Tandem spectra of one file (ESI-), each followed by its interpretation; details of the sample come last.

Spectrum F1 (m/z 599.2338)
m/z 116.9282|1.00 / 193.0501|0.79 (C10H9O4-) / 175.0396|0.53 (C10H7O3-) / 134.0369|0.45 (C8H6O2-•) / 160.0161|0.39 / 115.9203|0.32 / 96.9598|0.24 / 59.0138|0.20 (C2H3O2-) / 99.9254|0.19 / 135.0447|0.17 (C8H7O2-) / 161.0241|0.12 (C9H5O3-) / 599.2383|0.11 (precursor) / 179.0349|0.11 (C9H7O4-) / 132.0216|0.10 / 114.9339|0.06 / 71.0138|0.06 (C3H3O2-) / 413.1102|0.06 / 353.0888|0.06 / 101.0242|0.06 (C4H5O3-) / 113.0243|0.05 (C5H5O3-) / 383.0984|0.05 (C17H19O10-) / 242.9612|0.05 / 117.9283|0.04 / 85.0294|0.04 (C4H5O2-) / 99.0085|0.04 (C4H3O3-) / 149.0605|0.04 (C9H9O2-) / 133.0296|0.04 (C8H5O2-) / 73.0294|0.04 / 89.0240|0.04 / 152.0115|0.04 / 249.1349|0.04 / 194.0532|0.04 / 184.9184|0.03 / 311.0786|0.03 / 161.0453|0.03 / 72.9929|0.03
Assignment: Best ion formula, uncertain: C28H39O14-.

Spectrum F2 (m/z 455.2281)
m/z 59.0138|1.00 (C2H3O2-) / 71.0137|0.21 (C3H3O2-) / 89.0243|0.18 (C3H5O3-) / 101.0242|0.10 (C4H5O3-) / 119.0499|0.09 (C8H7O-) / 73.0294|0.08 (C3H5O2-) / 113.0243|0.07 (C5H5O3-) / 125.0238|0.06 (C6H5O3-) / 148.0528|0.06 / 163.0397|0.06 (C9H7O3-) / 233.0660|0.04 (C9H13O7-) / 85.0293|0.04 (C4H5O2-) / 99.9254|0.04 / 191.0548|0.04 / 293.0878|0.03 / 115.9201|0.03 / 99.0087|0.03 / 116.9282|0.03 / 69.0346|0.03 / 131.0347|0.03 / 149.0456|0.03 / 119.0347|0.03 / 161.0454|0.03 / 83.0138|0.03 / 143.0350|0.02 / 97.0294|0.02 / 95.0138|0.01 / 415.2347|0.01 / 179.0558|0.01 / 87.0087|0.01 / 58.0058|0.01 / 397.2217|0.01
Assignment: Best ion formula, uncertain: C23H35O9-.

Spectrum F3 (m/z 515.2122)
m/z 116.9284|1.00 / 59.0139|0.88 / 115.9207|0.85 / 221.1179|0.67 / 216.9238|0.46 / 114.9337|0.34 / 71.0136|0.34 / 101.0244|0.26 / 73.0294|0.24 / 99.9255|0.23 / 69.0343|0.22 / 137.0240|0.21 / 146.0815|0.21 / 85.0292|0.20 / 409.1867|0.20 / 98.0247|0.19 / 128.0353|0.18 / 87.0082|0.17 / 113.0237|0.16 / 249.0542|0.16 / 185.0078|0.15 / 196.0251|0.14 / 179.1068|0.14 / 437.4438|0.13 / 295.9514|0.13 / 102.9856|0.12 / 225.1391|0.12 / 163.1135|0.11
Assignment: The ion is C24H35O12-. Much of the strong signal is not assigned to this ion.

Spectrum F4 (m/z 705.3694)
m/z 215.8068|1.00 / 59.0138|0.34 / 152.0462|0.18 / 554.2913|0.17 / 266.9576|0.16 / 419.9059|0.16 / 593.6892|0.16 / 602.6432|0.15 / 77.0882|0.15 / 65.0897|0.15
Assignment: Small ions: 152.0462 C6H6N3O2-, 59.0138 C2H3O2-. No confident formula. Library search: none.

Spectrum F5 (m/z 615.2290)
m/z 152.0111|1.00 (C7H4O4-•) / 108.0214|0.60 (C6H4O2-•) / 615.2278|0.36 (precursor) / 429.1026|0.24 (C18H21O12-) / 215.8679|0.15 / 109.0288|0.12 (C6H5O2-) / 185.1170|0.09 / 447.1115|0.07 / 153.0163|0.06 / 71.0138|0.03 / 70.0790|0.03
Assignment: Best ion formula, uncertain: C28H39O15-.

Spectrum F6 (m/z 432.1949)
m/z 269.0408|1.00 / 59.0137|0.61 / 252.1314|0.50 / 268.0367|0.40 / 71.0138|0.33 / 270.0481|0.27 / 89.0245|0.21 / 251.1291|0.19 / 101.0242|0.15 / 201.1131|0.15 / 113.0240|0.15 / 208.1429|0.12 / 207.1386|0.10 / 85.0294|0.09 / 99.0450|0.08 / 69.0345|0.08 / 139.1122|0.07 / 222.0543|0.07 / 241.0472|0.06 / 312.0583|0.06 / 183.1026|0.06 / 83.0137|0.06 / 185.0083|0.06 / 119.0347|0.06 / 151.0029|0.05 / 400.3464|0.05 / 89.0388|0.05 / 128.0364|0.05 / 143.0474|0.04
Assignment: Neutral losses: C6H12O6 to 252.1314. Small ions: 139.1122 C9H15O-, 119.0347 C4H7O4-, 113.0240 C5H5O3-, 101.0242 C4H5O3-, 99.0450 C5H7O2-, 89.0245 C3H5O3-, 85.0294 C4H5O2-, 83.0137 C4H3O2-, 71.0138 C3H3O2-, 69.0345 C4H5O-, 59.0137 C2H3O2-. No confident formula. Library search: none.

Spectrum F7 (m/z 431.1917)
m/z 268.0373|1.00 / 251.1285|0.55 (C14H19O4-) / 59.0138|0.34 (C2H3O2-) / 269.0445|0.31 / 71.0138|0.18 (C3H3O2-) / 99.0451|0.15 (C5H7O2-) / 207.1388|0.15 (C13H19O2-) / 89.0244|0.14 (C3H5O3-) / 101.0244|0.11 (C4H5O3-) / 69.0345|0.10 (C4H5O-) / 185.0094|0.08 (C7H5O6-) / 85.0295|0.06 (C4H5O2-) / 113.0246|0.06 (C5H5O3-) / 119.0347|0.05 (C4H7O4-) / 99.0086|0.04 / 239.0339|0.04 / 151.0036|0.03 / 189.1281|0.03 / 73.0296|0.03 / 240.0418|0.03 / 83.0138|0.03 / 199.0973|0.02 / 107.0138|0.02 / 267.0289|0.02 / 97.0293|0.02 / 117.0344|0.02 / 155.1075|0.02 / 95.0138|0.02 / 211.0385|0.02 / 311.0546|0.02 / 72.9929|0.02 / 252.1332|0.02 / 315.1809|0.02 / 149.0238|0.02 / 161.0457|0.01 / 116.9285|0.01
Assignment: Best ion formula, uncertain: C20H31O10-.

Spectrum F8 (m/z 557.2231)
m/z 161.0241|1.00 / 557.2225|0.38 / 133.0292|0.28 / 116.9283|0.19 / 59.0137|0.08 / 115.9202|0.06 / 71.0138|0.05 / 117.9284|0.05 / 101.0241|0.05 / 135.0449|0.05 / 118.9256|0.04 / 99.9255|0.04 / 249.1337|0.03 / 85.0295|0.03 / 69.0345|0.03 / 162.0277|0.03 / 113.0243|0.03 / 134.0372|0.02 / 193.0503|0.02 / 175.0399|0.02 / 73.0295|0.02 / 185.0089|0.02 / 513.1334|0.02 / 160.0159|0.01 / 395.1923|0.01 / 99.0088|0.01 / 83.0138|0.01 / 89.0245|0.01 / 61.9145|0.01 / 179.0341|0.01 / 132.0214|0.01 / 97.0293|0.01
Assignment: Tentative formulas, best first: C26H37O13- (score 0.76, explains 72%). If C26H37O13-: fragment formulas: 161.0241 C9H5O3-, 135.0449 C8H7O2-, 133.0292 C8H5O2-, 101.0241 C4H5O3-, 71.0138 C3H3O2-, 59.0137 C2H3O2-. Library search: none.

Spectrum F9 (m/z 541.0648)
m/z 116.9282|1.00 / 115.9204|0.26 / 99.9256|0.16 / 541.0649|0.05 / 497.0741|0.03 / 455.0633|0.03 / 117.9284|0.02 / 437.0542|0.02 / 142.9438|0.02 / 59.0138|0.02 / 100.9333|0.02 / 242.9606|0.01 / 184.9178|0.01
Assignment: Reads as inorganic or metal-containing ion.

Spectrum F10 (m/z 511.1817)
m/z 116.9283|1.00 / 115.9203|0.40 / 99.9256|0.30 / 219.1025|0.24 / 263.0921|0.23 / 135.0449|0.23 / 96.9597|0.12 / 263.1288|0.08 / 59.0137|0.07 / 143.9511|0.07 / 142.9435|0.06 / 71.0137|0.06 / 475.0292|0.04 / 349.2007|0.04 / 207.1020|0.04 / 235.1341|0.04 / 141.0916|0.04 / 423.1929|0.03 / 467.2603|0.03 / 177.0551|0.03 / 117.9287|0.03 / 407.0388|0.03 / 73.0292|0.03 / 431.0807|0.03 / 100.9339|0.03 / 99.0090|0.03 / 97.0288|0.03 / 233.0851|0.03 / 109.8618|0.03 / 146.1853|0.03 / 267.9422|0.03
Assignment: Best ion formula, uncertain: C24H31O12-. Another ion of the same compound would help confirm this. Much of the strong signal is not assigned to this ion.

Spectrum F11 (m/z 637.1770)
m/z 161.0242|1.00 (C9H5O3-) / 475.1460|0.57 (C20H27O13-) / 133.0290|0.43 (C8H5O2-) / 109.0887|0.24 / 125.8841|0.23 / 215.8468|0.23 / 103.8851|0.23 / 98.1196|0.22 / 109.0290|0.22 (C6H5O2-)
Assignment: Best ion formula, uncertain: C29H33O16-.

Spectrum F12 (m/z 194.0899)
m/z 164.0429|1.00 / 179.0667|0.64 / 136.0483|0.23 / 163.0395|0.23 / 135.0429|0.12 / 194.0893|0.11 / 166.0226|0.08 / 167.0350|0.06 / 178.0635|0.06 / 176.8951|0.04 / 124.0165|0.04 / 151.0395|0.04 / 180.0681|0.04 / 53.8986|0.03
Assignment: The ion is C11H13O3-. The selected precursor is its M+1 isotope peak.

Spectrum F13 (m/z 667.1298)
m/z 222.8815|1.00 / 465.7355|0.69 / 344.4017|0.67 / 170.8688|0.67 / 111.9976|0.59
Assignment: Reads as inorganic or metal-containing ion.

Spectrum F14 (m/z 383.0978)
m/z 69.0345|1.00 (C4H5O-) / 267.1592|0.74 / 185.0089|0.60 (C7H5O6-) / 116.9283|0.31 / 59.0137|0.27 (C2H3O2-) / 99.0086|0.26 (C4H3O3-) / 221.1184|0.23 (C13H17O3-) / 97.0293|0.21 (C5H5O2-) / 223.1336|0.20 / 71.0138|0.17 (C3H3O2-) / 141.0193|0.13 (C6H5O4-) / 164.0479|0.13 (C9H8O3-•) / 115.0033|0.11 (C4H3O4-) / 179.0708|0.08 (C10H11O3-) / 133.0138|0.08 (C4H5O5-) / 115.9201|0.07 / 79.0190|0.07 (C5H3O-) / 215.9273|0.07 / 123.0449|0.06 (C7H7O2-) / 99.9256|0.06 / 55.0188|0.05 (C3H3O-) / 203.0194|0.05 (C7H7O7-) / 197.0452|0.04 / 121.0289|0.04 / 95.0136|0.04 / 123.0085|0.03 / 85.0295|0.03 / 72.9929|0.03 / 113.0239|0.03 / 179.0355|0.02 / 135.0453|0.02 / 159.0298|0.02 / 149.0231|0.02 / 170.9390|0.02 / 57.0345|0.01 / 249.1096|0.01
Assignment: Best ion formula, uncertain: C17H19O10-.

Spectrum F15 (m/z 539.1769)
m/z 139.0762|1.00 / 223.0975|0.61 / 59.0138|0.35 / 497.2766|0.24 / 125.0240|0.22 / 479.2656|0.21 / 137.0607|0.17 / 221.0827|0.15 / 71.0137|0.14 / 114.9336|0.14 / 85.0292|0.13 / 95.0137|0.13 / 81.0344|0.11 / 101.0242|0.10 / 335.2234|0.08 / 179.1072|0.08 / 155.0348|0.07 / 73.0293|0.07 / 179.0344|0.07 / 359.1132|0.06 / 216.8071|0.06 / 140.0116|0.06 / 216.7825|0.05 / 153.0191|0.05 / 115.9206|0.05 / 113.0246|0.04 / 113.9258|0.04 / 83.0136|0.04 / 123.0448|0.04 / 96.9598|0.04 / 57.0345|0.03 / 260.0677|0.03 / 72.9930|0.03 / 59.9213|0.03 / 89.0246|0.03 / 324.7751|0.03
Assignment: Tentative formulas, best first: C25H31O13- (score 0.52, explains 76%). If right, neutral C25H32O13, [M-H]-. If C25H31O13-: fragment formulas: 359.1132 C19H19O7-, 223.0975 C12H15O4-, 179.1072 C11H15O2-, 179.0344 C9H7O4-, 155.0348 C7H7O4-, 153.0191 C7H5O4-, 139.0762 C8H11O2-, 137.0607 C8H9O2-, 125.0240 C6H5O3-, 113.0246 C5H5O3-, 101.0242 C4H5O3-, 95.0137 C5H3O2-, 85.0292 C4H5O2-, 81.0344 C5H5O-, 73.0293 C3H5O2-, 71.0137 C3H3O2-, 59.0138 C2H3O2-. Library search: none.
